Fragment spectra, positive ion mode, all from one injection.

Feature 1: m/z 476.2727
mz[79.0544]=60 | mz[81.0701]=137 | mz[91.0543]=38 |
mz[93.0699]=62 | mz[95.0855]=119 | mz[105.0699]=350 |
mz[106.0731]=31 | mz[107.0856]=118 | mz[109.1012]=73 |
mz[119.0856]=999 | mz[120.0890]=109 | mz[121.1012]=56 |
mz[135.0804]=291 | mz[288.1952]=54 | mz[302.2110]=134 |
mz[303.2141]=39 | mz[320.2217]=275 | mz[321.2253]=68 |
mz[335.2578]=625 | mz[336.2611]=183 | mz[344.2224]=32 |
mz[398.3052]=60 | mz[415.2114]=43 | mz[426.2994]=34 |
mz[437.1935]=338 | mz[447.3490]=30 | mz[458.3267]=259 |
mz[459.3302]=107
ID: By mass alone: 121.1012 C9H13+, 119.0856 C9H11+, 109.1012 C8H13+, 107.0856 C8H11+, 105.0699 C8H9+, 95.0855 C7H11+, 93.0699 C7H9+, 81.0701 C6H9+, 79.0544 C6H7+. Observed at 289 s.

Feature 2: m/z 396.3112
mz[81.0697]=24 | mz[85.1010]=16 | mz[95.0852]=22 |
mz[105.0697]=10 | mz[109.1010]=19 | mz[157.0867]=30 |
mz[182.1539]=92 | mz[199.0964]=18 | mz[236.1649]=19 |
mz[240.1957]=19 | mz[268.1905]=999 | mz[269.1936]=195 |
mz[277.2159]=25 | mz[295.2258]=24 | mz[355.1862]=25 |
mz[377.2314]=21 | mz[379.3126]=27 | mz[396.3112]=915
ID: Tentative formulas, best first: C23H42NO4+ (score 0.73, explains 76%). If C23H42NO4+: main product ions: 268.1905 C15H26NO3+, 182.1539 C11H20NO+. Observed at 284 s.

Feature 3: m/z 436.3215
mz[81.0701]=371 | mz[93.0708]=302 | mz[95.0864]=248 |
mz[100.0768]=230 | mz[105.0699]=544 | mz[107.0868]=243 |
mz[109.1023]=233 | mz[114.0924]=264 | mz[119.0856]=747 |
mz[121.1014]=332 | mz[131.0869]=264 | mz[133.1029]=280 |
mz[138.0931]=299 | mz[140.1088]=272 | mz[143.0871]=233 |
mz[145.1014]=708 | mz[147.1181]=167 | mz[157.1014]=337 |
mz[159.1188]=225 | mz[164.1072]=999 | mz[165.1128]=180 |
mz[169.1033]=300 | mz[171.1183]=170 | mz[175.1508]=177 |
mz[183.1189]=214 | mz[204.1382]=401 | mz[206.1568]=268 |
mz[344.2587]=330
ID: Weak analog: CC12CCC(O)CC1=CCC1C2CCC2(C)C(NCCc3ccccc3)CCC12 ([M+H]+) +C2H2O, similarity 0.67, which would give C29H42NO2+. By mass alone: 157.1014 C12H13+, 145.1014 C11H13+, 121.1014 C9H13+, 119.0856 C9H11+, 114.0924 C6H12NO+, 105.0699 C8H9+, 95.0864 C7H11+, 93.0708 C7H9+, 81.0701 C6H9+. Observed at 281 s.

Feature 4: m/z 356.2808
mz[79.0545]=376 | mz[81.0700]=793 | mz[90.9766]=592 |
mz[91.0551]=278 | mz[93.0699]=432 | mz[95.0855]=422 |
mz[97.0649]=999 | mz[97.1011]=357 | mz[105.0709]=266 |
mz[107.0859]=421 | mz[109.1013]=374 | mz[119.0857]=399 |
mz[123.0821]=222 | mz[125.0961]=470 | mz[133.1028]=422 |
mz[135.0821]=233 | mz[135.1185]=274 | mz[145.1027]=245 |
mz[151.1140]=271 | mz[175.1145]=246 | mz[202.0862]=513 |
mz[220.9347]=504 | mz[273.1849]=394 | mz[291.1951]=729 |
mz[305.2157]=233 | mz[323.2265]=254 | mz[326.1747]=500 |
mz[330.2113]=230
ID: Ion C20H38NO4+, likely [M+NH4]+ of C20H34O4; structure open. Observed at 282 s.

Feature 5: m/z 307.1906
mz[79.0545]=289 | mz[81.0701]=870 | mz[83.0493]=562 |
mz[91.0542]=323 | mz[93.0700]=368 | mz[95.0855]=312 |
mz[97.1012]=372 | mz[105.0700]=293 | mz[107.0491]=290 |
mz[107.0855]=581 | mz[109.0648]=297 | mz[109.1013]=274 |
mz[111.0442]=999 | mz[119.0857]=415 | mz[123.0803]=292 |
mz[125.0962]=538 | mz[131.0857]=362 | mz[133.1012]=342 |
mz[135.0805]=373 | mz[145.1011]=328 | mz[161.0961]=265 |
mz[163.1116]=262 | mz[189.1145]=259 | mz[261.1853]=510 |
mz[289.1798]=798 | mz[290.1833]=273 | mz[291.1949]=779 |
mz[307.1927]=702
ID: Tentatively the lipid FA 18:5;O2 (C18H26O4, [M+H]+). Observed at 280 s.
Peaks: 79.0545 C6H7+ | 81.0701 C6H9+ | 83.0493 C5H7O+ | 91.0542 C7H7+ | 93.0700 C7H9+ | 95.0855 C7H11+ | 97.1012 C7H13+ | 105.0700 C8H9+ | 107.0491 C7H7O+ | 107.0855 C8H11+ | 109.0648 C7H9O+ (loss of C11H18O3) | 109.1013 C8H13+ (loss of C10H14O4) | 111.0442 C6H7O2+ (loss of C12H20O2) | 119.0857 C9H11+ (loss of C9H16O4) | 123.0803 C8H11O+ (loss of C10H16O3) | 125.0962 C8H13O+ (loss of C10H14O3) | 131.0857 C10H11+ (loss of C8H16O4) | 133.1012 C10H13+ (loss of C8H14O4) | 135.0805 C9H11O+ (loss of C9H16O3) | 145.1011 C11H13+ (loss of C7H14O4) | 161.0961 C11H13O+ (loss of C7H14O3) | 163.1116 C11H15O+ (loss of C7H12O3) | 261.1853 C17H25O2+ (loss of CH2O2) | 289.1798 C18H25O3+ (loss of H2O) | 307.1927 C18H27O4+ precursor

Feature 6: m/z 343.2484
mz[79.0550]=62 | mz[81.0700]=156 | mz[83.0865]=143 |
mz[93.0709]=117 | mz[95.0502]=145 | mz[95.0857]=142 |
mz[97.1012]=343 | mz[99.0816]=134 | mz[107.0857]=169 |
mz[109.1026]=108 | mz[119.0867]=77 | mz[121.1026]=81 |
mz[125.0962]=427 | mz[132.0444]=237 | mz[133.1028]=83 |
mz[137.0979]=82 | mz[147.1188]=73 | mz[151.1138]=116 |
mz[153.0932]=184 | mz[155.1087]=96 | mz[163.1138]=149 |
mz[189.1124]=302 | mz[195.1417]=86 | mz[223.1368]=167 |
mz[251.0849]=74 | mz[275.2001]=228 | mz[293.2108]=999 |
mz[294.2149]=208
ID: Tentatively the lipid FA 18:2;O3 methyl ester (C19H34O5, [M+H]+). Observed at 283 s.
Peaks: 79.0550 C6H7+ | 81.0700 C6H9+ | 83.0865 C6H11+ | 93.0709 C7H9+ | 95.0857 C7H11+ | 97.1012 C7H13+ | 107.0857 C8H11+ | 125.0962 C8H13O+ | 189.1124 C9H17O4+ (loss of C10H18O) | 275.2001 C18H27O2+ (loss of CH8O3) | 293.2108 C18H29O3+ (loss of CH6O2)

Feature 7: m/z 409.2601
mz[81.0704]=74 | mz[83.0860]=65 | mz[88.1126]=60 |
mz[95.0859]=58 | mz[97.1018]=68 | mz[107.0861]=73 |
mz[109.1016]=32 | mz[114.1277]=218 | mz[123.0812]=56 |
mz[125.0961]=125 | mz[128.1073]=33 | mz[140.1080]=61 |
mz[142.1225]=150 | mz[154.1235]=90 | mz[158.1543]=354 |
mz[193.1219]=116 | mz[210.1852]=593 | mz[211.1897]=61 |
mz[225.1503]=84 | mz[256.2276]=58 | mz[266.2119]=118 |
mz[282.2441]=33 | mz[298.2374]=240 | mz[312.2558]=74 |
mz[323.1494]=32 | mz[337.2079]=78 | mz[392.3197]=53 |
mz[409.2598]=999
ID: Ion formula probably C23H37O6+. This scan alone may not settle the call. Observed at 285 s.

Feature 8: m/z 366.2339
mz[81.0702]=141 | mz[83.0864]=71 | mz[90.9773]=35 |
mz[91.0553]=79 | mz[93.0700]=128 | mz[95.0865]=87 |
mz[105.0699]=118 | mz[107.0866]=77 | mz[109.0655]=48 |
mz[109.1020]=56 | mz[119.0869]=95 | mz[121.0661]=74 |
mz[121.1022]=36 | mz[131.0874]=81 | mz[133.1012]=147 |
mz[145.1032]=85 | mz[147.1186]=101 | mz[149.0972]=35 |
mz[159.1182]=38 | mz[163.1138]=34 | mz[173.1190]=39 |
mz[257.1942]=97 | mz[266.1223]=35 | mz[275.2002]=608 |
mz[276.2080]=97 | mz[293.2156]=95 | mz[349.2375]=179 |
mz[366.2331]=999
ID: By mass alone: 133.1012 C10H13+, 121.1022 C9H13+, 109.1020 C8H13+, 109.0655 C7H9O+, 107.0866 C8H11+, 105.0699 C8H9+, 95.0865 C7H11+, 93.0700 C7H9+, 91.0553 C7H7+, 83.0864 C6H11+, 81.0702 C6H9+. Observed at 282 s.

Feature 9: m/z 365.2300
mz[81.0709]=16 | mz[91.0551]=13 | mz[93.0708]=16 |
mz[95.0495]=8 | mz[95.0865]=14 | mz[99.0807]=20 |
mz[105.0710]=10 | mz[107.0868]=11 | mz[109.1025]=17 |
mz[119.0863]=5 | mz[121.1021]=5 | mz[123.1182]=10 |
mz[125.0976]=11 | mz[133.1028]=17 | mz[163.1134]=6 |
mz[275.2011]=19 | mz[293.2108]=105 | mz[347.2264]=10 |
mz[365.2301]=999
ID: Ion C19H34NaO5+, likely [M+Na]+ of C19H34O5; structure open. This ion alone may not settle the call. Observed at 293 s.
Peaks: 81.0709 C6H9+ | 91.0551 C7H7+ | 93.0708 C7H9+ | 95.0495 C6H7O+ | 95.0865 C7H11+ | 99.0807 C6H11O+ | 119.0863 C9H11+ | 121.1021 C9H13+ | 275.2011 C18H27O2+ (loss of CH7NaO3) | 293.2108 C18H29O3+ (loss of CH5NaO2) | 365.2301 C19H34NaO5+ precursor

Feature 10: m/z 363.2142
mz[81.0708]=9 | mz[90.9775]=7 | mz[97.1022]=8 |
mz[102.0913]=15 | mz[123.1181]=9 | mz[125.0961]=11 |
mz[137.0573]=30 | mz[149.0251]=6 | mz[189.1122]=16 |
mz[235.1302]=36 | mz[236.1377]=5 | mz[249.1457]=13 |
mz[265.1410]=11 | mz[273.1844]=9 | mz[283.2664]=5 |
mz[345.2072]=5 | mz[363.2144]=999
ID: Ion formula probably C19H32NaO5+. Observed at 288 s.
Peaks: 81.0708 C6H9+ | 97.1022 C7H13+ | 125.0961 C8H13O+ | 137.0573 C6H10NaO2+ | 189.1122 C9H17O4+ (loss of C10H15NaO) | 235.1302 C12H20NaO3+ (loss of C7H12O2) | 249.1457 C13H22NaO3+ (loss of C6H10O2) | 265.1410 C13H22NaO4+ (loss of C6H10O) | 273.1844 C18H25O2+ (loss of CH7NaO3) | 363.2144 C19H32NaO5+ precursor

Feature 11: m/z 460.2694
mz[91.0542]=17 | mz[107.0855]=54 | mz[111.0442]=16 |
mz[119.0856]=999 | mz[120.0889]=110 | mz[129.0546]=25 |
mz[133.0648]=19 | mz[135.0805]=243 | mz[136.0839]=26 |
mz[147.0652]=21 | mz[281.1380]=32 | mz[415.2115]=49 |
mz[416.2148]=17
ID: Ion formula probably C26H38NO6+. This scan alone may not settle the call. Observed at 290 s.
Peaks: 107.0855 C8H11+ | 119.0856 C9H11+ | 135.0805 C9H11O+ | 415.2115 C24H31O6+ (loss of C2H7N)

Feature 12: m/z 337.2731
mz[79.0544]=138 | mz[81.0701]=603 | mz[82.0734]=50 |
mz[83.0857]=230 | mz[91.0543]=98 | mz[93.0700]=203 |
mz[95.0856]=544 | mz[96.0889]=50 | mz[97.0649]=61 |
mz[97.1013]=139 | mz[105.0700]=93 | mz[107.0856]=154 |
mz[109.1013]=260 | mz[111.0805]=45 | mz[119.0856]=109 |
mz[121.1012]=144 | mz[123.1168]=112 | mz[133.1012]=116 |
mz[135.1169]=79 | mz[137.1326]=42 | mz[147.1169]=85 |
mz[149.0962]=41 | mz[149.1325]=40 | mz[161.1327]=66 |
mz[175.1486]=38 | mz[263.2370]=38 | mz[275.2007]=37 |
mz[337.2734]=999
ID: Tentatively the lipid MG 18:2 (C21H38O4, [M+H-H2O]+). Observed at 291 s.
Peaks: 79.0544 C6H7+ | 81.0701 C6H9+ | 83.0857 C6H11+ | 91.0543 C7H7+ | 93.0700 C7H9+ | 95.0856 C7H11+ | 97.0649 C6H9O+ | 97.1013 C7H13+ | 105.0700 C8H9+ | 107.0856 C8H11+ | 109.1013 C8H13+ | 111.0805 C7H11O+ | 119.0856 C9H11+ | 121.1012 C9H13+ | 123.1168 C9H15+ | 133.1012 C10H13+ | 135.1169 C10H15+ | 137.1326 C10H17+ | 147.1169 C11H15+ (loss of C10H22O3) | 149.0962 C10H13O+ (loss of C11H24O2) | 149.1325 C11H17+ (loss of C10H20O3) | 161.1327 C12H17+ (loss of C9H20O3) | 175.1486 C13H19+ (loss of C8H18O3) | 263.2370 C18H31O+ (loss of C3H6O2) | 275.2007 C18H27O2+ (loss of C3H10O) | 337.2734 C21H37O3+ precursor

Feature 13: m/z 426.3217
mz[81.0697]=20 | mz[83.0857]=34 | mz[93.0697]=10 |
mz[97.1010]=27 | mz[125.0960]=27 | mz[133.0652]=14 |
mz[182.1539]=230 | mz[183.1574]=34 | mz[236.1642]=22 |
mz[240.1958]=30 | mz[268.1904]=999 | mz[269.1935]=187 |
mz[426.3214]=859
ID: Tentative formulas, best first: C24H44NO5+ (score 0.75, explains 81%). If C24H44NO5+: peaks explained: 268.1904 C15H26NO3+, 182.1539 C11H20NO+. Observed at 284 s.

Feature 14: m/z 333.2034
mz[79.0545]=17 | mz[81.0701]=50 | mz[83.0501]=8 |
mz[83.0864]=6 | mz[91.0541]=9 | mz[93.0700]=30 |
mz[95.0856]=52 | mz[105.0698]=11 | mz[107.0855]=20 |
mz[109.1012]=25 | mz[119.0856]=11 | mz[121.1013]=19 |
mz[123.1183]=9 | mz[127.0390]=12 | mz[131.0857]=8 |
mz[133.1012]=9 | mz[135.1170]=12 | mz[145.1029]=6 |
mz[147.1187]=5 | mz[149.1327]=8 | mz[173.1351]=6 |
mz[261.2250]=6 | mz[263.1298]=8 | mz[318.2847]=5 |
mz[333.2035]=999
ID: Ion formula probably C18H30NaO4+. Observed at 291 s.
Peaks: 79.0545 C6H7+ | 81.0701 C6H9+ | 83.0501 C5H7O+ | 83.0864 C6H11+ | 91.0541 C7H7+ | 93.0700 C7H9+ | 95.0856 C7H11+ | 105.0698 C8H9+ | 107.0855 C8H11+ | 109.1012 C8H13+ | 119.0856 C9H11+ | 121.1013 C9H13+ | 127.0390 C6H7O3+ | 131.0857 C10H11+ | 133.1012 C10H13+ | 135.1170 C10H15+ (loss of C8H15NaO4) | 149.1327 C11H17+ (loss of C7H13NaO4) | 333.2035 C18H30NaO4+ precursor

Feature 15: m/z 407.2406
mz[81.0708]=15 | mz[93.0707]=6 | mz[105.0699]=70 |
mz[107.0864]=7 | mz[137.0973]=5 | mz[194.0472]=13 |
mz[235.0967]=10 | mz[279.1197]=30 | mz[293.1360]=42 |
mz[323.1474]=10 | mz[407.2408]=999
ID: Ion C21H36NaO6+, likely [M+Na]+ of C21H36O6; structure open. Observed at 294 s.
Peaks: 81.0708 C6H9+ | 93.0707 C7H9+ | 105.0699 C8H9+ | 107.0864 C8H11+ | 279.1197 C13H20NaO5+ (loss of C8H16O) | 293.1360 C14H22NaO5+ (loss of C7H14O) | 323.1474 C15H24NaO6+ (loss of C6H12) | 407.2408 C21H36NaO6+ precursor

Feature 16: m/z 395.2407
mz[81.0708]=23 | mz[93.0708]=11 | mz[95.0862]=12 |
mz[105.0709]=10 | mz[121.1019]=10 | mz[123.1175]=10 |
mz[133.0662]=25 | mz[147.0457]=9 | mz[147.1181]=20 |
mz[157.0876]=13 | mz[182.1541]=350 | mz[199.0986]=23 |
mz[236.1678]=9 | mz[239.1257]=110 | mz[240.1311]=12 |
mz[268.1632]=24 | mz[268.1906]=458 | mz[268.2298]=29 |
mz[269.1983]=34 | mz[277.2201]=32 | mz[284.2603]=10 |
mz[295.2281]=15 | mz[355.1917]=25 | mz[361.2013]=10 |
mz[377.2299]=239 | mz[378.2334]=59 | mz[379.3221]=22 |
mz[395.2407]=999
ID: Ion formula probably C20H36NaO6+. This scan alone may not settle the call. Observed at 285 s.

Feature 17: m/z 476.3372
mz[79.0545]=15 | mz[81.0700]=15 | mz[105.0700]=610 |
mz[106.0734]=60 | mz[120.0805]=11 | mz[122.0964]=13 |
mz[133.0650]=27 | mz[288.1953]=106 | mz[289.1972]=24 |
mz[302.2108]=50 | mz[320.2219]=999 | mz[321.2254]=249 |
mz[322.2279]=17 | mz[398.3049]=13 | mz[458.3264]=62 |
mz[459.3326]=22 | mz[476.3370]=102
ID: Ion formula probably C28H46NO5+. This scan alone may not settle the call. Observed at 284 s.
Peaks: 105.0700 C8H9+ | 288.1953 C18H26NO2+ (loss of C10H20O3) | 302.2108 C19H28NO2+ (loss of C9H18O3) | 320.2219 C19H30NO3+ (loss of C9H16O2) | 458.3264 C28H44NO4+ (loss of H2O) | 476.3370 C28H46NO5+ precursor

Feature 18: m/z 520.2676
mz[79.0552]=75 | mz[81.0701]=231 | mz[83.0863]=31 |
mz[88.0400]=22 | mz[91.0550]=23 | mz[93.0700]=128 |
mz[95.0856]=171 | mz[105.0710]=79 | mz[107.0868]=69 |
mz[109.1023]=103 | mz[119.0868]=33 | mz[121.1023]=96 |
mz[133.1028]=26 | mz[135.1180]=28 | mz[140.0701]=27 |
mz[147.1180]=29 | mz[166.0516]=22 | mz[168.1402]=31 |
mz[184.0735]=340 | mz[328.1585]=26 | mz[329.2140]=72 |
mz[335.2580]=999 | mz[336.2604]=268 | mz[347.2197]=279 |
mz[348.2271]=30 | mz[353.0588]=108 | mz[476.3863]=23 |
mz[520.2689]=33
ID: Ion C24H43NO9P+, likely [M+H]+ of C24H42NO9P; structure open. Observed at 286 s.
Peaks: 79.0552 C6H7+ | 81.0701 C6H9+ | 93.0700 C7H9+ | 95.0856 C7H11+ | 184.0735 C5H15NO4P+ | 335.2580 C21H35O3+ (loss of C3H8NO6P) | 520.2689 C24H43NO9P+ precursor

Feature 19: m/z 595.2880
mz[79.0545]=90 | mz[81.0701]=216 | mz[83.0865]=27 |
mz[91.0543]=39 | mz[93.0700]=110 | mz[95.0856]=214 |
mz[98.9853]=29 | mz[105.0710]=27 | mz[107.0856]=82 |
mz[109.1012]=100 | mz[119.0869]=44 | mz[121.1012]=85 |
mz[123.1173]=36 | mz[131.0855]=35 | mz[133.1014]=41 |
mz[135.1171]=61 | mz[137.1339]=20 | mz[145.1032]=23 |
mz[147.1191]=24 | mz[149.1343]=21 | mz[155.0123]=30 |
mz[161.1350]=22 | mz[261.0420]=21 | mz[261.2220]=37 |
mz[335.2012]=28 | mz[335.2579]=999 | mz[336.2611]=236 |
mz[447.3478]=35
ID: Probably LPI 18:3, C27H47O12P, as [M+H]+. Observed at 280 s.
Peaks: 79.0545 C6H7+ | 81.0701 C6H9+ | 93.0700 C7H9+ | 95.0856 C7H11+ | 107.0856 C8H11+ | 109.1012 C8H13+ | 121.1012 C9H13+ | 133.1014 C10H13+ | 135.1171 C10H15+ | 335.2579 C21H35O3+

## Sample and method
Organism: Zea mays
Instrument: Q-Exactive
Preparation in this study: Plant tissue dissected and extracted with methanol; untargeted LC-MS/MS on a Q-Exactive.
Extract: methanol
Material: corn plant tissue
Treatment: untreated control
Data set: Corn-Bacillus Interaction V
